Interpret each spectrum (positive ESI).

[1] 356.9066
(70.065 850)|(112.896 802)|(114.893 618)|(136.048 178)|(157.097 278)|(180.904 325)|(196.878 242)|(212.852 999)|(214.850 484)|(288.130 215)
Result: Reads as inorganic or metal-containing ion. Confidence 0.80. RT = 0.3 min

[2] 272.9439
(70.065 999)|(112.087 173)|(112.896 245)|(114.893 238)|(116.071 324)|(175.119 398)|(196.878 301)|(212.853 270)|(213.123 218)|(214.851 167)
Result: Small ions: 70.065 C4H8N+. Possible markers: 70.065 (proline immonium). No confident formula. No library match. RT = 0.3 min

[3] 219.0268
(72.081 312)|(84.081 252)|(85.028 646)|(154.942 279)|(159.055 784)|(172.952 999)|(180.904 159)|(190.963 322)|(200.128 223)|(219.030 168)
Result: Small ions: 85.028 C4H5O2+. No confident formula. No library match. RT = 0.3 min

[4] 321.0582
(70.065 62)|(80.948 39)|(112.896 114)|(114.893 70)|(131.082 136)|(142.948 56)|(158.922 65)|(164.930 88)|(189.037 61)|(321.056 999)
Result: Reads as inorganic or metal-containing ion. This scan alone may not settle the call. Confidence 0.78. RT = 0.3 min

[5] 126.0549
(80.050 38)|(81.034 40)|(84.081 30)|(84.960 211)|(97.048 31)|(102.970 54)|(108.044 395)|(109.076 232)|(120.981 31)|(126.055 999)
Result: Composition C6H8NO2+; not identified further. Possibly formed in the source. RT = 0.3 min

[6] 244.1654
(70.065 758) [C4H8N+]|(84.044 139) [C4H6NO+]|(84.081 999) [C5H10N+]|(101.107 129) [C5H13N2+]|(116.071 251) [C5H10NO2+]|(129.102 140) [C6H13N2O+]|(147.076 293) [C5H11N2O3+ loss of C6H11N]|(226.120 142)|(227.103 183)|(244.166 230) [precursor]
Result: Tentatively Lysylproline, NCCCCC(N)C(=O)N1CCCC1C(=O)O or a related isomer (C11H21N3O3, [M+H]+). Confidence 0.55. RT = 0.3 min.
Ranked candidates for C11H21N3O3 [M+H]+: Lysylproline, NCCCCC(N)C(=O)N1CCCC1C(=O)O (0.24); not listed (0.76)

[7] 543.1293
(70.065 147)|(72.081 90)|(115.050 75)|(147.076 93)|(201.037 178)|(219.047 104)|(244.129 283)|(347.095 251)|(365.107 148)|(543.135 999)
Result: Small ions: 147.076 C5H11N2O3+, 115.050 C4H7N2O2+, 72.081 C4H10N+, 70.065 C4H8N+. Possible markers: 70.065 (proline immonium). No confident formula. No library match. RT = 0.3 min

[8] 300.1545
(60.045 99) [C2H6NO+]|(70.065 992) [C4H8N+]|(97.028 52) [C5H5O2+]|(116.071 216) [C5H10NO2+]|(139.087 36)|(157.097 999) [C7H13N2O2+]|(158.101 38)|(185.092 606) [C8H13N2O3+]|(213.123 351) [C10H17N2O3+ loss of C3H5NO2]|(300.156 100) [precursor]
Result: Likely Ser-Pro-Pro, NC(CO)C(=O)N1CCCC1C(=O)N1CCCC1C(=O)O or a close isomer (C13H21N3O5, [M+H]+). Likely class: Polypeptides. Confidence 0.77. RT = 0.4 min.
Ranked candidates for C13H21N3O5 [M+H]+: Ser-Pro-Pro, NC(CO)C(=O)N1CCCC1C(=O)N1CCCC1C(=O)O (0.77); not listed (0.23)

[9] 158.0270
(55.935 161)|(73.011 219) [C3H5S+ loss of C3H3NO2]|(87.026 147) [C4H7S+ loss of C2HNO2]|(97.007 121)|(115.021 999) [C5H7OS+ loss of HNCO]|(125.002 295)|(128.951 197)|(141.000 277) [C6H5O2S+ loss of NH3]|(146.961 173)|(158.027 548) [precursor]
Result: Ion C6H8NO2S+, likely [M+H]+ of C6H7NO2S; structure open. Confidence 0.80. RT = 0.5 min

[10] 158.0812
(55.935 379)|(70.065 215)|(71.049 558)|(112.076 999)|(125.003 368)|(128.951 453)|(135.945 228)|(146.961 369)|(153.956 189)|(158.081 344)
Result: Ion C7H12NO3+, likely [M+H]+ of C7H11NO3; structure open. Much of the strong signal is not assigned to this ion. RT = 0.6 min

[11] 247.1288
(70.065 164) [C4H8N+]|(86.096 520) [C5H12N+]|(88.039 259) [C3H6NO2+]|(132.102 441) [C6H14NO2+]|(141.102 186) [C7H13N2O+]|(166.086 174) [C9H12NO2+ loss of CH7NO3]|(201.123 280) [C9H17N2O3+ loss of CH2O2]|(212.092 88) [C10H14NO4+ loss of H2O + NH3]|(215.089 999)|(229.102 99)
Result: Ion C10H19N2O5+, likely [M+H]+ of C10H18N2O5; structure open. Confidence 0.99. RT = 0.6 min.
Ranked candidates for C10H18N2O5 [M+H]+: Asp-Ile, CCC(C)C(NC(=O)C(N)CC(=O)O)C(=O)O (0.16); aspartylleucine, CC(C)CC(NC(=O)C(N)CC(=O)O)C(=O)O (0.10); not listed (0.74)

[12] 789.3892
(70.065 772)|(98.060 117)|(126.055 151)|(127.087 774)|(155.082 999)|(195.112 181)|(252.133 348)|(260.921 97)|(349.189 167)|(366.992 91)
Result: Small ions: 155.082 C7H11N2O2+, 127.087 C6H11N2O+, 126.055 C6H8NO2+, 98.060 C5H8NO+, 70.065 C4H8N+. Possible markers: 70.065 (proline immonium). No confident formula. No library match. RT = 0.7 min

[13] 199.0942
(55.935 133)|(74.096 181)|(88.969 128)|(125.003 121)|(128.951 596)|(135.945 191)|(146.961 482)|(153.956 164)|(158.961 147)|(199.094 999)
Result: Ion formula probably C8H16NaO4+. Another ion of the same compound would help confirm this. Much of the strong signal is not assigned to this ion. RT = 0.7 min

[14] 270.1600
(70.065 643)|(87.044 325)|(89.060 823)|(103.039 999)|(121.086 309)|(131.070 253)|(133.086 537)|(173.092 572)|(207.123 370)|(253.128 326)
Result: Small ions: 70.065 C4H8N+. Possible markers: 70.065 (proline immonium). No confident formula. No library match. RT = 0.8 min

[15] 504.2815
(70.065 628) [C4H8N+]|(98.060 362) [C5H8NO+]|(116.071 154) [C5H10NO2+]|(126.055 533) [C6H8NO2+]|(167.118 113) [C9H15N2O+]|(195.113 339) [C10H15N2O2+]|(213.123 999) [C10H17N2O3+]|(310.175 738) [C15H24N3O4+]|(407.229 255) [C20H31N4O5+ loss of C5H7NO]|(504.282 388) [precursor]
Result: Tentatively O=C(O)C1CCCN1C(=O)C1CCCN1C(=O)C1CCCN1C(=O)C1CCCN1C(=O)C1CCCN1 or a related isomer (C25H37N5O6, [M+H]+). Confidence 0.53. RT = 0.8 min.
Ranked candidates for C25H37N5O6 [M+H]+: O=C(O)C1CCCN1C(=O)C1CCCN1C(=O)C1CCCN1C(=O)C1CCCN1C(=O)C1CCCN1 (0.46); not listed (0.54)

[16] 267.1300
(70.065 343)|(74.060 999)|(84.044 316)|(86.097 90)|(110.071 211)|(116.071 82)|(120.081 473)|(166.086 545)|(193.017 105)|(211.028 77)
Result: Small ions: 116.071 C5H10NO2+, 86.097 C5H12N+, 84.044 C4H6NO+, 74.060 C3H8NO+, 70.065 C4H8N+. Possible markers: 84.044 (glutamate or glutamine fragment), 70.065 (proline immonium). No confident formula. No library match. RT = 0.8 min

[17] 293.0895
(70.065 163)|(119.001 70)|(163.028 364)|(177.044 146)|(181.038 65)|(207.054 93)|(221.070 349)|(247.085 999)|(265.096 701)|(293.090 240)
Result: Precursor loses CO to 265.096, CH2O2 to 247.085. Small ions: 70.065 C4H8N+. Possible markers: 70.065 (proline immonium). No confident formula. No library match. RT = 0.9 min

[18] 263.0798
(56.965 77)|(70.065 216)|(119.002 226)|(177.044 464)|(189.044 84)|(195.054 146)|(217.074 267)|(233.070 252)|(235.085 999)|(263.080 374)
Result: Reads as metal adduct ion. Confidence 0.70. RT = 0.9 min

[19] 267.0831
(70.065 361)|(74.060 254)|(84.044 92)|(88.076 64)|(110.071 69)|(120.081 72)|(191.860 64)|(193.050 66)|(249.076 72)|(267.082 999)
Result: Tentative formulas, best first: C9H11N6O4+ 0.66; C8H15N2O8+ 0.10. The first would be C9H10N6O4 as [M+H]+. Assuming C9H11N6O4+: fragment formulas: 110.071 C5H8N3+, 84.044 C4H6NO+, 74.060 C3H8NO+, 70.065 C4H8N+. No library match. RT = 1.0 min

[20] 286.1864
(68.991 22)|(70.065 137)|(87.044 999) [C4H7O2+]|(117.924 22)|(127.086 40)|(131.071 122) [C6H11O3+]|(143.155 24)|(219.123 127) [C10H19O5+ loss of CH9NO2]|(237.133 56) [C10H21O6+ loss of CH7NO]
Result: Ion formula probably C11H28NO7+. Confidence 0.71. RT = 1.0 min.
Ranked candidates for C11H24O7 [M+NH4]+: COC(O)COCCOCCOCCOCCO (0.15); not listed (0.85)

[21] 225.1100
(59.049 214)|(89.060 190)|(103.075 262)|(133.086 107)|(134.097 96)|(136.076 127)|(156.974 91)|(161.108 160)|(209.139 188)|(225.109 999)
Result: Small ions: 161.108 C10H13N2+, 134.097 C9H12N+, 133.086 C6H13O3+, 103.075 C5H11O2+, 89.060 C4H9O2+, 59.049 C3H7O+. Possible markers: 133.086 (polyethylene glycol unit), 89.060 (polyethylene glycol unit). No confident formula. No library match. RT = 1.1 min

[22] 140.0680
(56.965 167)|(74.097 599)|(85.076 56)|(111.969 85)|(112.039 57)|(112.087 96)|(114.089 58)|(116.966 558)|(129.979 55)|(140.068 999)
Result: Composition C5H11NNaO2+; not identified further. Another ion of the same compound would help confirm this. RT = 1.1 min

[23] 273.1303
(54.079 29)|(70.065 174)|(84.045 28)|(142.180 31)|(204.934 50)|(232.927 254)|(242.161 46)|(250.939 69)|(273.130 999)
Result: Reads as inorganic or metal-containing ion. This scan alone may not settle the call. Confidence 0.78. RT = 1.2 min

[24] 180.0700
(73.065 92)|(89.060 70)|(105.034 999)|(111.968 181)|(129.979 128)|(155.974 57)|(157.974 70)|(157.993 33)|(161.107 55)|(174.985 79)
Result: Small ions: 89.060 C4H9O2+, 73.065 C4H9O+. No confident formula. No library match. RT = 1.3 min

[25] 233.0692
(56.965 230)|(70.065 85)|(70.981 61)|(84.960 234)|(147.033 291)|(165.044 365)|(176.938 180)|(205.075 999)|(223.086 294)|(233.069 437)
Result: Likely calcium adduct ion: CaC8H17O5+. Confidence 0.78. RT = 1.4 min

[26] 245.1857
(69.070 45) [C5H9+]|(85.028 245) [C4H5O2+]|(86.096 999) [C5H12N+]|(132.102 32)|(187.097 38)|(245.186 58) [precursor]
Result: Tentatively Leucylleucine, CC(C)CC(N)C(=O)NC(CC(C)C)C(=O)O or a related isomer (C12H24N2O3, [M+H]+). Confidence 0.56. RT = 1.4 min.
Ranked candidates for C12H24N2O3 [M+H]+: Leucylleucine, CC(C)CC(N)C(=O)NC(CC(C)C)C(=O)O (0.56); H-Leu-Ile-OH, CCC(C)C(NC(=O)C(N)CC(C)C)C(=O)O (0.05); H-Ile-Leu-OH, CCC(C)C(N)C(=O)NC(CC(C)C)C(=O)O (0.04); Isoleucylisoleucine, CCC(C)C(N)C(=O)NC(C(=O)O)C(C)CC (0.03); not listed (0.32)

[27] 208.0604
(84.960 62)|(88.022 106)|(134.027 100)|(149.060 28)|(162.055 999) [C9H8NO2+ loss of CH2O2]|(163.058 41)|(184.969 50)|(190.050 62) [C10H8NO3+ loss of H2O]|(208.060 22) [precursor]
Result: Ion C10H10NO4+, likely [M+H]+ of C10H9NO4; structure open. Confidence 0.90. RT = 1.4 min

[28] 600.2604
(70.065 75) [C4H8N+]|(86.096 999) [C5H12N+]|(213.123 89) [C10H17N2O3+]|(228.136 105)|(245.077 124) [C9H13N2O6+]|(256.780 76)|(262.102 113) [C7H14N6O5+•]|(294.142 81)|(339.166 95) [C15H23N4O5+]|(407.228 98)
Result: Ion C24H38N7O11+, likely [M+H]+ of C24H37N7O11; structure open. Confidence 0.89. RT = 1.4 min

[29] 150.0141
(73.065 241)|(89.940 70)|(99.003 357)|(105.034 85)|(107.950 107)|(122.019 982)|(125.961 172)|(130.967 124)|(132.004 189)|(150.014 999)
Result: Precursor loses H2O to 132.004, CO to 122.019. No confident formula. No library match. RT = 1.6 min

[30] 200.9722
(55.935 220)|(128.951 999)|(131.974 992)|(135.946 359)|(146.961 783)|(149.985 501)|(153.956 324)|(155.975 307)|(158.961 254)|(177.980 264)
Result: Likely iron adduct ion: FeC5H7NO4+. Confidence 0.97. RT = 1.8 min

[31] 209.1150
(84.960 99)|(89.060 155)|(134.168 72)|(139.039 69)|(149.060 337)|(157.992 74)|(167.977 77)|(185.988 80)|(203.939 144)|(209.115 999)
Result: Small ions: 89.060 C4H9O2+. Possible markers: 89.060 (polyethylene glycol unit). No confident formula. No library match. RT = 1.8 min

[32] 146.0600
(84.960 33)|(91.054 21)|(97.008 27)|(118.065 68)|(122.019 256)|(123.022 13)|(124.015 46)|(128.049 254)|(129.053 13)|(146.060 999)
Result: Composition C9H8NO+; not identified further. RT = 1.9 min

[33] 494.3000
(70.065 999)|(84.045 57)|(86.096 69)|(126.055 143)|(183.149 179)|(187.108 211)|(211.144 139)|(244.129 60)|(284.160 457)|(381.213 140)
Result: Small ions: 126.055 C6H8NO2+, 86.096 C5H12N+, 84.045 C4H6NO+, 70.065 C4H8N+. Possible markers: 70.065 (proline immonium). Tentative formulas, best first: C29H40N3O4+ 0.13. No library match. RT = 2.1 min

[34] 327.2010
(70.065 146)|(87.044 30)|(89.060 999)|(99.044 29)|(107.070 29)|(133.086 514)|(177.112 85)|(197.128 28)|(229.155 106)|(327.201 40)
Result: Small ions: 133.086 C6H13O3+, 89.060 C4H9O2+, 70.065 C4H8N+. Possible markers: 133.086 (polyethylene glycol unit), 89.060 (polyethylene glycol unit). No confident formula. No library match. RT = 2.2 min

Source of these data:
Organism: Homo sapiens
Instrument: Q Exactive
Study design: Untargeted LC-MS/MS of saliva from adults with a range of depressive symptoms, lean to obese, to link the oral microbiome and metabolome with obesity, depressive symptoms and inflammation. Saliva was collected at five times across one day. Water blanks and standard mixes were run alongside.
Run details: time: 12:00 h; extract: 80% methanol; material: saliva
Title: SEED - Saliva Dataset
